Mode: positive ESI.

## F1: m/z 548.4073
98.985,7 H4O4P+; 142.026,5 C2H9NO4P+; 155.009,12; 173.019,6; 198.055,6; 298.343,6; 376.393,61 C26H50N+; 377.397,16; 394.404,24 C26H52NO+; 395.408,11; 507.379,5 C27H56O6P+ loss of C2H3N; 530.393,11; 531.398,8; 548.407,100 precursor
Assignment: Likely the lipid LPE O-24:2 (C29H58NO6P, [M+H]+). Observed at 10.2 min.

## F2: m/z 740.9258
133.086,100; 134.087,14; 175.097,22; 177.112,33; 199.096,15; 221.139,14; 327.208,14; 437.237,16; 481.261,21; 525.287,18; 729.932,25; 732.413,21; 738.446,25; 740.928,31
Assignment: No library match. Formula: undetermined. Fragments with one fitting formula: 133.086 C6H13O3+. Commonly read as 133.086 (polyethylene glycol unit), though other structures fit. Observed at 4.1 min.

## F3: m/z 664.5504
95.087,11; 147.115,9; 199.148,8 C15H19+; 205.969,7; 211.148,5 C16H19+; 245.152,8; 247.171,8; 355.264,100 C24H35O2+; 356.266,7; 373.276,27; 374.271,7; 661.491,9; 664.551,19 precursor
Assignment: C40H74NO6+; most likely C40H70O6 as [M+NH4]+. No structure assigned. A better scan would help confirm this. Observed at 12.9 min.
Candidates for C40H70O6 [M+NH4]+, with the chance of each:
  CCCCCCCCCCCCCCCC(=O)OC1CCC2(C)C(C1)CC(O)C1C2CC(O)C2(C)C(C(C)CCC(=O)O)CCC12 28%
  something else 72%

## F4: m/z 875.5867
266.285,29 C18H36N+; 267.288,6; 284.295,12 C18H38NO+; 297.278,4; 364.260,5 C18H39NO4P+; 420.281,3; 438.298,100; 439.302,40; 440.306,5
Assignment: Ion formula probably C42H89N2O12P2+. Observed at 7.1 min.

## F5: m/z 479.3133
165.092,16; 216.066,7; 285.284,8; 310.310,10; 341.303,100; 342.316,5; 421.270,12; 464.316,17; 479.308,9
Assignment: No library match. Formula candidates: C26H43N2O6+ (score 0.10, explains 79%). Observed at 7.9 min.

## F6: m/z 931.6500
155.010,10; 294.315,28 C20H40N+; 295.317,8; 312.325,15 C20H42NO+; 313.322,3; 392.292,5 C20H43NO4P+; 393.293,4; 448.313,8; 449.321,8; 466.327,100 C23H49NO6P+; 466.392,4; 467.331,34; 468.344,6; 931.652,3 precursor
Assignment: Ion formula probably C46H97N2O12P2+. Observed at 8.1 min.

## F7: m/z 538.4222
104.107,40 C5H14NO+; 124.999,8 C2H6O4P+; 184.073,30 C5H15NO4P+; 185.080,6; 264.267,6; 369.328,4; 536.402,11; 538.421,100 precursor
Assignment: A weak lead: LPC O-20:0, C28H60NO6P, [M+H]+. Observed at 9.4 min.

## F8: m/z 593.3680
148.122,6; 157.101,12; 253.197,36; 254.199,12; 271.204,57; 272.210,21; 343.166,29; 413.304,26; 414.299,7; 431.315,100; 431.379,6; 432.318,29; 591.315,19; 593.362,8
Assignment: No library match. Formula: undetermined. Neutral losses: C6H10O5 to 431.315, C6H12O6 to 413.304. Fragments with one fitting formula: 157.101 C12H13+. Observed at 4.5 min.

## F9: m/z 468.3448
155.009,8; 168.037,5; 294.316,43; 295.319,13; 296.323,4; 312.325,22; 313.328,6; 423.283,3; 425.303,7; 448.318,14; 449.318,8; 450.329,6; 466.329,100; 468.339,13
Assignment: The ion is C23H51NO6P+. Observed at 8.1 min.

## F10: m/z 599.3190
155.008,10; 188.087,12; 308.125,7; 313.271,9; 317.061,8; 339.291,100 C21H39O3+; 340.293,23; 341.301,7; 419.247,7; 428.319,9; 563.300,9 C27H48O10P+ loss of 2 H2O; 564.328,13; 581.308,14 C27H50O11P+ loss of H2O; 582.322,10
Assignment: Likely the lipid LPI 18:1 (C27H51O12P, [M+H]+). Observed at 6.7 min.

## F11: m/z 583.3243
98.984,37 H4O4P+; 145.046,5; 155.009,100 C3H8O5P+; 267.264,15; 317.060,26; 341.304,89 C21H41O3+; 342.306,18; 411.314,5; 421.270,37 C21H42O6P+; 422.276,8; 429.323,16 C24H45O6+; 565.312,15 C27H50O10P+ loss of H2O; 566.311,6; 583.321,21 precursor
Assignment: Likely the lipid LPI 18:0 (C27H53O12P, [M+H-H2O]+). Observed at 7.5 min.

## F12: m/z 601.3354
98.983,6 H4O4P+; 109.102,5 C8H13+; 155.010,14 C3H8O5P+; 165.091,19 C10H13O2+; 261.037,4; 313.153,6; 335.074,5 C9H20O11P+; 341.306,100 C21H41O3+; 342.307,28; 421.271,9 C21H42O6P+; 425.339,8 C22H50O5P+; 565.312,6 C27H50O10P+ loss of 2 H2O; 583.322,13 C27H52O11P+ loss of H2O; 584.323,4
Assignment: Likely the lipid LPI 18:0 (C27H53O12P, [M+H]+). Observed at 7.5 min.

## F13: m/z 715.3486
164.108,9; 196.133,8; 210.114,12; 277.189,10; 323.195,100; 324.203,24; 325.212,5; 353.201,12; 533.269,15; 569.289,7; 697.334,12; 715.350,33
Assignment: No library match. Formula candidates: C43H47N4O6+ (score 0.11, explains 100%). Neutral losses: H2O to 697.334. Fragments with one fitting formula: 164.108 C10H14NO+. Observed at 2.9 min.

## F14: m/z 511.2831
119.087,7; 129.069,6; 130.086,8 C6H12NO2+; 131.086,7 C10H11+; 136.072,6; 144.103,16; 147.080,8 C10H11O+; 157.101,8 C12H13+; 159.118,7 C12H15+; 160.118,7; 202.167,6; 274.112,5 C12H20NO4S+; 415.297,6; 511.283,100 precursor
Assignment: C26H43N2O6S+; most likely C26H42N2O6S as [M+H]+. No structure assigned. A better scan would help confirm this. Observed at 4.5 min.
Candidates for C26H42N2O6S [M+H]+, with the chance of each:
  Leukotriene d4 methyl ester, CCCCCC=CCC=CC=CC=CC(SCC(N)C(=O)NCC(=O)O)C(O)CCCC(=O)OC 25%
  something else 75%

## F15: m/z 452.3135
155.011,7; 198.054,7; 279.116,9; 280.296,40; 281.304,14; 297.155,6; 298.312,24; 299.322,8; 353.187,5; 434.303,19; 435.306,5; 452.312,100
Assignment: Ion formula probably C22H47NO6P+. A better scan would help confirm this. Observed at 7.5 min.

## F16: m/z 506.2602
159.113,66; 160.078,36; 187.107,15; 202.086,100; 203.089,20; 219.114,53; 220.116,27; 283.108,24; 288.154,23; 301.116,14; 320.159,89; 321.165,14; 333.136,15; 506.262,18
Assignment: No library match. Formula: undetermined. Observed at 3.9 min.

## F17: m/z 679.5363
255.218,6; 277.216,6 C18H29O2+; 284.288,9; 308.296,17 C20H38NO+; 309.298,6; 326.307,27 C20H40NO2+; 373.268,6; 520.508,22 C34H66NO2+; 521.504,11 C33H65N2O2+; 538.520,100 C34H68NO3+; 539.522,38; 540.521,11; 677.516,6; 679.534,45 precursor
Assignment: A weak lead: PE-Cer 34:0;O3, C36H75N2O7P, [M+H]+. Observed at 11.0 min.

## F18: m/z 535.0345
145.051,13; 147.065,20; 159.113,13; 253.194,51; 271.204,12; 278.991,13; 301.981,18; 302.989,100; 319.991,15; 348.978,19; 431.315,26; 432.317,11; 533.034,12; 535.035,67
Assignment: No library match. Formula: undetermined. Observed at 4.5 min.

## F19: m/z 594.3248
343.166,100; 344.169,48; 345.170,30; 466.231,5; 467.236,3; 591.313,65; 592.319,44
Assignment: Ion formula probably C24H49N3NaO12+. Another ion of the same compound would help confirm this. Observed at 4.4 min.

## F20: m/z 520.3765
98.985,6; 155.009,5 C3H8O5P+; 173.020,5 C3H10O6P+; 198.054,5; 348.363,52 C24H46N+; 349.369,9; 366.373,16 C24H48NO+; 367.373,7; 446.338,6 C24H49NO4P+ loss of C3H6O2; 477.329,6; 502.371,15; 503.369,5; 504.384,4; 520.374,100 precursor
Assignment: Likely the lipid LPE O-22:2 (C27H54NO6P, [M+H]+). Observed at 9.2 min.

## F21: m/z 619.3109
373.175,100 C20H25N2O5+; 374.178,22; 393.967,14; 464.217,10 C26H30N3O5+; 465.220,12; 475.992,10; 494.229,19 C27H32N3O6+; 495.237,18 C29H35O7+; 496.240,11; 497.247,12 C31H33N2O4+; 540.005,14; 587.288,20 C33H39N4O6+ loss of CH4O; 589.299,24 C33H41N4O6+ loss of CH2O; 619.311,37 precursor
Assignment: C34H43N4O7+; most likely C34H42N4O7 as [M+H]+. No structure assigned. Observed at 4.3 min.

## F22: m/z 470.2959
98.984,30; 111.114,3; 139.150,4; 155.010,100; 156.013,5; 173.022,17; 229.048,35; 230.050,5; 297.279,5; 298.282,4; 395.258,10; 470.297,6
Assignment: Likely the lipid LPG O-16:1 (C22H45O8P, [M+H]+). What was isolated is the M+1 isotope of that ion. Observed at 7.4 min.

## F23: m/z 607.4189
137.097,3; 165.091,100 C10H13O2+; 166.094,11; 354.164,3; 431.387,39 C29H51O2+; 432.392,9
Assignment: C35H59O8+; most likely C35H58O8 as [M+H]+. No structure assigned. Likely class: Prenol lipids. Observed at 8.9 min.
Candidates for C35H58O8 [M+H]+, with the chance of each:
  Cc1c(C)c2c(c(C)c1OC1OC(C(=O)O)C(O)C(O)C1O)CCC(C)(CCCC(C)CCCC(C)CCCC(C)C)O2 (in silico) 20%
  something else 80%

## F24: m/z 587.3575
141.019,26 C6H5O4+; 151.076,100 C9H11O2+; 163.148,45 C12H19+; 175.076,37 C11H11O2+; 191.105,26; 191.179,29 C14H23+; 205.123,28 C13H17O2+; 217.087,29 C13H13O3+; 411.325,81 C28H43O2+; 412.328,31; 476.329,39 C32H44O3+•; 551.334,77 C34H47O6+ loss of 2 H2O; 552.336,20; 587.356,39 precursor
Assignment: Ion formula probably C34H51O8+. Observed at 9.3 min.

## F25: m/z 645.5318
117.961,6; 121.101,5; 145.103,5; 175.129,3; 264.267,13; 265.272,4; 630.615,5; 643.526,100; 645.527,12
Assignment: Reads as inorganic or metal-containing ion. Observed at 11.3 min.

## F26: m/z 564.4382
104.107,31 C5H14NO+; 109.098,7; 125.001,17 C2H6O4P+; 147.116,5 C11H15+; 149.129,5; 166.062,6 C5H13NO3P+; 170.154,26 C10H20NO+; 184.074,42 C5H15NO4P+; 185.079,6; 263.240,7; 439.421,5; 562.417,11; 562.489,4; 564.438,100 precursor
Assignment: A weak lead: LPC O-22:1, C30H62NO6P, [M+H]+. Observed at 9.5 min.

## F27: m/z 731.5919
158.086,11; 175.148,18 C13H19+; 201.160,13 C10H21N2O2+; 202.170,15; 215.181,11; 217.158,10 C15H21O+; 252.161,9 C14H22NO3+; 304.186,9; 321.259,9 C24H33+; 339.269,19 C24H35O+; 414.301,100 C26H40NO3+; 415.303,46; 432.312,29 C26H42NO4+; 729.511,10
Assignment: Ion formula probably C44H79N2O6+. Another ion of the same compound would help confirm this. Observed at 13.0 min.

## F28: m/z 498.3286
143.119,12 C7H15N2O+; 201.123,8 C9H17N2O3+; 203.078,9 C6H11N4O4+; 215.138,13 C10H19N2O3+; 229.155,100 C11H21N2O3+; 230.156,7; 256.170,8 C17H22NO+; 270.185,8 C18H24NO+; 279.171,10 C15H23N2O3+; 324.187,9 C11H26N5O6+; 328.220,12 C11H30N5O6+; 329.231,8 C18H33O5+; 339.164,11; 498.328,9 precursor
Assignment: Ion formula probably C24H44N5O6+. Observed at 3.7 min.
Candidates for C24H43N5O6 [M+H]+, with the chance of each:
  CC(C)CC(NC(=O)C1CCCN1C(=O)C(NC(=O)C(NC(=O)C(C)N)C(C)C)C(C)C)C(=O)O 12%
  CCC(C)C(NC(=O)C(NC(=O)C(NC(=O)C(C)N)C(C)C)C(C)C)C(=O)N1CCCC1C(=O)O (in silico) 5%
  something else 83%

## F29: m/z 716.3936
144.012,8 C5H6NO2S+; 151.076,10 C9H11O2+; 162.021,10; 179.048,31; 181.046,5 C4H9N2O6+; 203.110,9 C10H19O2S+; 215.050,13; 233.059,14; 308.090,100; 309.094,13; 310.090,5 C18H16NO2S+; 541.346,6; 587.346,7 C36H47N2O5+; 716.392,18 precursor
Assignment: Ion formula probably C38H58N3O8S+. Observed at 7.8 min.

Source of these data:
Sample origin: Homo sapiens
Instrument: maXis
Study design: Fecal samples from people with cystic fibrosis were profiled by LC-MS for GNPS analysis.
Clinical group: cystic fibrosis
Material: feces
Project: CF Fecal study
MassIVE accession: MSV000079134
